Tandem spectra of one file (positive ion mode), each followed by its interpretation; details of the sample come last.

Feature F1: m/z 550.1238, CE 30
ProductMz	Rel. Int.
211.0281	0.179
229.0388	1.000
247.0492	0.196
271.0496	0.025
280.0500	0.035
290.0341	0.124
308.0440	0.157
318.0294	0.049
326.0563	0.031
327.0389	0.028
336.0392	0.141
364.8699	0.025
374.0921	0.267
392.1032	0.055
Neutral losses: C6H8O6 to 374.0921. Tentative formulas, best first: C21H30NO12P2+, score 0.14. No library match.

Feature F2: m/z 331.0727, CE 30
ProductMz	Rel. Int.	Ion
85.0286	0.028
123.0806	0.018
126.9705	0.034
130.0653	0.137	C9H8N+
144.9810	0.104
151.0755	0.016
152.0320	0.024
155.1046	0.022
162.9916	0.090
164.0709	0.022
173.9725	0.033
184.0041	1.000	C5H7NNaO3S+
202.0147	0.033
266.0341	0.016
Ion formula probably C14H16N2NaO4S+.

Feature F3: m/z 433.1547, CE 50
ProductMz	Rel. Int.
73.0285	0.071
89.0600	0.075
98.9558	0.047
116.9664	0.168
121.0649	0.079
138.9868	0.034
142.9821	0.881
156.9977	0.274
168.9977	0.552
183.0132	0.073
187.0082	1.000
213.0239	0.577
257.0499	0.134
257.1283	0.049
Fragments with one fitting formula: 121.0649 C8H9O+, 89.0600 C4H9O2+, 73.0285 C3H5O2+. Formula: undetermined. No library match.

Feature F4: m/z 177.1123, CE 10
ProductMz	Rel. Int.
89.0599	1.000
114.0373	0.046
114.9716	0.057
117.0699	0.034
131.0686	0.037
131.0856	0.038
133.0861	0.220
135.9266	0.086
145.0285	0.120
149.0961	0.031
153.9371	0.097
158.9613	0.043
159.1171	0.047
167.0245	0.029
The ion at 89.0599 would be the monomer if this is a proton-bound dimer. Fragments with one fitting formula: 133.0861 C6H13O3+, 89.0599 C4H9O2+. Commonly read as 133.0861 (polyethylene glycol unit), 89.0599 (polyethylene glycol unit), though other structures fit. Tentative formulas, best first: C8H17O4+, score 0.12. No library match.

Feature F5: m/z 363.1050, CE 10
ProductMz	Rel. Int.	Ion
187.0362	0.012	C9H8NaO3+
187.0725	0.050	C10H12NaO2+
199.0209	0.007	C6H8NaO6+
363.1049	1.000	C16H20NaO8+ (precursor)
Likely formula C16H20O8 ([M+Na]+, ion C16H20NaO8+).

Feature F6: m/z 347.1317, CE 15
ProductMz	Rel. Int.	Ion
171.0654	0.047	C8H11O4+
319.1367	0.008	C12H24NaO8+
347.1316	1.000	C13H24NaO9+ (precursor)
Likely formula C13H24O9 ([M+Na]+, ion C13H24NaO9+). Another ion of the same compound would help confirm this.

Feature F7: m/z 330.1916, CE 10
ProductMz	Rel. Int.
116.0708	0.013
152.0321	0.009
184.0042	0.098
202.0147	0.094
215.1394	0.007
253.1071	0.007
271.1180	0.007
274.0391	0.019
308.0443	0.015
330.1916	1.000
Ion formula probably C16H28NO6+. A better scan would help confirm this.

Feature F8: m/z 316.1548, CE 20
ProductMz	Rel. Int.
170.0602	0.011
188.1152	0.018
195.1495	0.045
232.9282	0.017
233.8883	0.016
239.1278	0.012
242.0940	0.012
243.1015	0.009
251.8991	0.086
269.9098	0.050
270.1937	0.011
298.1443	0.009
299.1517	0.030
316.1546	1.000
Neutral losses: H2O to 298.1443. Formula: undetermined. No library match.

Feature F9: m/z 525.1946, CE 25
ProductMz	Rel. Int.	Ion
85.0284	0.014
115.0390	0.018
133.0496	0.020
204.0881	0.024
216.0881	0.294	C10H10N5O+
230.1038	0.018
246.0988	0.012
300.1093	0.496	C14H14N5O3+
333.1307	0.042
343.1151	0.026
361.1257	0.182
375.1414	0.131
393.1519	1.000	C16H21N6O6+
394.1546	0.013
[M+H]+ of C21H28N6O10; best candidate, uncertain: COC(=O)NC(C(=O)OC)C(O)Cc1c(C)nc2n(C)c3c(ncn3C3OC(CO)C(O)C3O)c(=O)n12.
Possible structures for C21H28N6O10 [M+H]+ (probability): COC(=O)NC(C(=O)OC)C(O)Cc1c(C)nc2n(C)c3c(ncn3C3OC(CO)C(O)C3O)c(=O)n12 57% | none of these 43%

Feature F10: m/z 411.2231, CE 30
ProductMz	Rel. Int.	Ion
69.0337	0.373	C4H5O+
83.0494	0.243	C5H7O+
87.0444	0.884	C4H7O2+
89.0600	1.000	C4H9O2+
99.0444	0.403	C5H7O2+
111.0444	0.562	C6H7O2+
131.0705	0.202	C6H11O3+
133.0863	0.493	C6H13O3+
144.9812	0.285
155.0707	0.200	C8H11O3+
158.9969	0.223
186.9917	0.479
214.9867	0.223
235.0950	0.233
Likely formula C18H34O10 ([M+H]+, ion C18H35O10+).
Possible structures for C18H34O10 [M+H]+ (probability): OCCOCCOCCOC1COC2C(OCCOCCOCCO)COC12 (in silico) 10% | none of these 90%

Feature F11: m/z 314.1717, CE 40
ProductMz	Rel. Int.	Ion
56.9649	0.019
58.0653	0.018
70.0289	0.025
72.0810	0.042	C4H10N+
85.0285	0.020
86.0601	0.018
98.0967	0.024
124.0762	0.054	C7H10NO+
141.1026	1.000	C7H13N2O+
169.0976	0.122	C8H13N2O2+
178.2279	0.031
200.8944	0.038
218.9052	0.076
234.1495	0.054
Ion formula probably C14H24N3O5+.

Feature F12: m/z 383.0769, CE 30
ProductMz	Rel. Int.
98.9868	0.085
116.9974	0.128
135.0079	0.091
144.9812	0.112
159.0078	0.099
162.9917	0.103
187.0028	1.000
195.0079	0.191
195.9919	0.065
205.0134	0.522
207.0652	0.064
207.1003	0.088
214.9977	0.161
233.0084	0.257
Ion formula probably C20H15O8+. A better scan would help confirm this.

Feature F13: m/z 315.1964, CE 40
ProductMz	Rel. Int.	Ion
84.9601	0.176
102.9706	0.059
130.0655	0.069
131.0859	0.075	C10H11+
145.0652	0.064	C10H9O+
147.0810	0.143	C10H11O+
170.0606	0.060
171.0808	0.095	C12H11O+
187.1123	1.000	C13H15O+
195.9095	0.058
199.1122	0.120	C14H15O+
213.1281	0.125	C15H17O+
213.9201	0.058
227.1441	0.078	C16H19O+
[M+H]+ of C20H26O3; probably CC(C)c1ccc2c(c1)C(=O)CC1C(C)(C(=O)O)CCCC21C or a near isomer.
Possible structures for C20H26O3 [M+H]+ (probability): CC(C)c1ccc2c(c1)C(=O)CC1C(C)(C(=O)O)CCCC21C 20% | CC(C)c1ccc2c(c1)C(=O)CC1C(C)(C)CCCC21C(=O)O 13% | CC(C)c1ccc2c(c1)C(=O)CC1(C)C(C(=O)O)CCCC21C 12% | CC(C)c1ccc2c(c1)CC(=O)C1C(C)(C(=O)O)CCCC21C 10% | CC(C)c1ccc2c(c1)C(=O)CC1C(C)(OC=O)CCCC21C 9% | none of these 36%

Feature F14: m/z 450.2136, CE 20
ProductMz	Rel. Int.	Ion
199.0757	0.058	C13H11O2+
274.1079	0.034	C15H16NO4+
274.1440	0.014	C16H20NO3+
274.1803	0.055	C17H24NO2+
391.0346	0.012
450.2127	1.000	C23H32NO8+ (precursor)
Ion formula probably C23H32NO8+. A better scan would help confirm this.
Possible structures for C23H31NO8 [M+H]+ (probability): C[N+]1([O-])CCC23CCCCC2C1Cc1ccc(OC2OC(C(=O)O)C(O)C(O)C2O)cc13 (in silico) 7% | CN1CCC23CCCCC2C1C(O)c1ccc(OC2OC(C(=O)O)C(O)C(O)C2O)cc13 7% | none of these 86%

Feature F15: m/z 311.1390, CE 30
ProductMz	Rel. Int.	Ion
85.0281	0.087	C4H5O2+
107.0489	0.357	C7H7O+
130.0649	1.000	C9H8N+
131.0681	0.058
146.0598	0.049	C9H8NO+
188.0704	0.556	C11H10NO2+
189.0739	0.040
200.0704	0.069	C12H10NO2+
205.0970	0.034
229.0384	0.034
234.0912	0.336	C16H12NO+
243.9724	0.039
248.1072	0.060	C17H14NO+
294.1124	0.085	C18H16NO3+
[M+H]+ of C18H18N2O3; a weak lead is O=C(O)C(Cc1c[nH]c2ccccc12)NCc1ccc(O)cc1 or something close to it.
Possible structures for C18H18N2O3 [M+H]+ (probability): O=C(O)C(Cc1c[nH]c2ccccc12)NCc1ccc(O)cc1 31% | none of these 69%

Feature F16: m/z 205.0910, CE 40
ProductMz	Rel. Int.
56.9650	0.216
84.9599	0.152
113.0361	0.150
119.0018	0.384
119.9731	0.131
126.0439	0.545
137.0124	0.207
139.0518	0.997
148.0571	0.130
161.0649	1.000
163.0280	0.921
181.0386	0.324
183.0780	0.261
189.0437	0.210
Formula: undetermined. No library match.

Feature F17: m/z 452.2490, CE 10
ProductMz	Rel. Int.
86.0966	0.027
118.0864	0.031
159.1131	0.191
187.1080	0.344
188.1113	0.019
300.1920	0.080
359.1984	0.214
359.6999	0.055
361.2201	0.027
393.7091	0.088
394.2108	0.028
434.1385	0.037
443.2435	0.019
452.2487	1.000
Composition C20H38NO10+; not identified further. Another ion of the same compound would help confirm this.

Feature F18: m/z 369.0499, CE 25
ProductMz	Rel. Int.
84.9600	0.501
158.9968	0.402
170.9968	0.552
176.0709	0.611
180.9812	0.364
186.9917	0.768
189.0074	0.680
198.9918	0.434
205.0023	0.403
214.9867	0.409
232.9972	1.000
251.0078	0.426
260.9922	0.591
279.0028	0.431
Likely metal adduct ion.

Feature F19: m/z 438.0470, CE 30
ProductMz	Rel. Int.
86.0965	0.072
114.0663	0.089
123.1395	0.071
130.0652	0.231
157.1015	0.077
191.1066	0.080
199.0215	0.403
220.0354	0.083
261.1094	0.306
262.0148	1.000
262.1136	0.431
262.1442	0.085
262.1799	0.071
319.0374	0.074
Neutral losses: C6H8O6 to 262.0148. Fragments with one fitting formula: 157.1015 C12H13+, 130.0652 C9H8N+, 114.0663 C4H8N3O+, 86.0965 C5H12N+. Commonly read as 130.0652 (indole methylene), though other structures fit. Formula: undetermined. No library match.

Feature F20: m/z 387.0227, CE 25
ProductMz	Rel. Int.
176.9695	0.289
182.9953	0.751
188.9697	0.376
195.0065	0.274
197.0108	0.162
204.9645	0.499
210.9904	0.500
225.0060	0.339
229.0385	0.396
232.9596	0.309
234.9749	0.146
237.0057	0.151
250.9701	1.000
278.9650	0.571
Neutral losses: C6H8O6 to 210.9904. Tentative formulas, best first: C10H14N4NaO7P2+, score 0.26. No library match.

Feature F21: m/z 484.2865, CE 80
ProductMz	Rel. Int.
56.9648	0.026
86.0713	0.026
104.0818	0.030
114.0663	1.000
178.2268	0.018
Fragments with one fitting formula: 114.0663 C4H8N3O+. Tentative formulas, best first: C20H42N3O10+, score 0.11. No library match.

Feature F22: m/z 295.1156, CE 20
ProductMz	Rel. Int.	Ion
120.0812	0.016
150.0779	1.000	C6H8N5+
180.1025	0.032
235.1085	0.022
295.1154	0.059	C11H15N6O4+ (precursor)
Ion formula probably C11H15N6O4+.
Possible structures for C11H14N6O4 [M+H]+ (probability): CNc1ncnc2c1ncn2C1OC(C(=O)O)C(N)C1O 17% | CC(O)C(NC(=O)N(C)c1ncnc2nc[nH]c12)C(=O)O 4% | none of these 79%

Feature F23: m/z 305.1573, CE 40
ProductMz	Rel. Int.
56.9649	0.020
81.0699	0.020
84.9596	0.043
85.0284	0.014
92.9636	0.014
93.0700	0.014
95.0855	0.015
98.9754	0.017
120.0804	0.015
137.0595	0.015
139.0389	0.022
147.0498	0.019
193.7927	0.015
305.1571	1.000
Fragments with one fitting formula: 95.0855 C7H11+, 93.0700 C7H9+, 85.0284 C4H5O2+, 81.0699 C6H9+. Formula: undetermined. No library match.

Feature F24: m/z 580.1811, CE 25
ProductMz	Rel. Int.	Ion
83.0729	0.037
176.0818	1.000	C9H10N3O+
183.0446	0.039
205.1084	0.517	C10H13N4O+
211.0633	0.059	C10H12ClN2O+
218.1162	0.119	C8H17ClN5+
219.1240	0.031
294.1005	0.230	C14H17ClN3O2+
345.1116	0.039
372.1225	0.186
386.1380	0.076
387.1459	0.234	C22H19N4O3+
404.1486	0.317	C19H23ClN5O3+
580.1808	0.347	C25H31ClN5O9+ (precursor)
Likely formula C25H30ClN5O9 ([M+H]+, ion C25H31ClN5O9+).

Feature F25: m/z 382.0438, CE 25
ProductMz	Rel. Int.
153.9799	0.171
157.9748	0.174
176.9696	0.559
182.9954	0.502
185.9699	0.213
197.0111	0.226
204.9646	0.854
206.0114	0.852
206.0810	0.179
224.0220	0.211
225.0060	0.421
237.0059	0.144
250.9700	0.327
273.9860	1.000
Likely metal adduct ion.

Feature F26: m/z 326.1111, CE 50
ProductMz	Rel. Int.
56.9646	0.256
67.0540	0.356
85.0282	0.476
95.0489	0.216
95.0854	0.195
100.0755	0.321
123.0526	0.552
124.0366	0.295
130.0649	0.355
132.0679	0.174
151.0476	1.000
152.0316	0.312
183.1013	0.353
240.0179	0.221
Fragments with one fitting formula: 130.0649 C9H8N+, 100.0755 C5H10NO+, 95.0854 C7H11+, 95.0489 C6H7O+, 85.0282 C4H5O2+, 67.0540 C5H7+. Commonly read as 130.0649 (indole methylene), though other structures fit. Formula: undetermined. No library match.

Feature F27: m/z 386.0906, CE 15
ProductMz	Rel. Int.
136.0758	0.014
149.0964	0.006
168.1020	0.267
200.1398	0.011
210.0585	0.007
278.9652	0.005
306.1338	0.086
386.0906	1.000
Neutral losses: SO3 to 306.1338. Tentative formulas, best first: C16H20NO8S+, score 0.89. Assuming C16H20NO8S+: main product ions: 306.1338 C16H20NO5+, 168.1020 C9H14NO2+, 136.0758 C8H10NO+. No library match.

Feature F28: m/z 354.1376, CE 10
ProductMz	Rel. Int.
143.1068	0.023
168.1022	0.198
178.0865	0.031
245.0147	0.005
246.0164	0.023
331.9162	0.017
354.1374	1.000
Tentative formulas, best first: C17H24NO5S+, score 0.66. Assuming C17H24NO5S+: fragments: 178.0865 C10H12NO2+, 168.1022 C9H14NO2+, 143.1068 C8H15O2+. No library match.

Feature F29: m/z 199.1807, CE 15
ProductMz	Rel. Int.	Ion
74.0966	0.646	C4H12N+
100.0759	0.316	C5H10NO+
116.9621	0.106
134.9727	0.066
153.1023	0.022
157.9884	0.024
158.0031	0.030
158.9615	0.031
163.0867	0.032
171.0878	0.022
175.9997	0.024
181.0722	0.027
181.0972	0.049
199.1807	1.000	C11H23N2O+ (precursor)
Ion formula probably C11H23N2O+. The call may need more than this one scan.
Possible structures for C11H22N2O [M+H]+ (probability): 3-cyclohexyl-1,1-diethylurea, CCN(CC)C(=O)NC1CCCCC1 25% | 3-(cyclopentylmethyl)-1,1-diethylurea, CCN(CC)C(=O)NCC1CCCC1 3% | none of these 72%

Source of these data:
Source given for the study: Homo sapiens
Study: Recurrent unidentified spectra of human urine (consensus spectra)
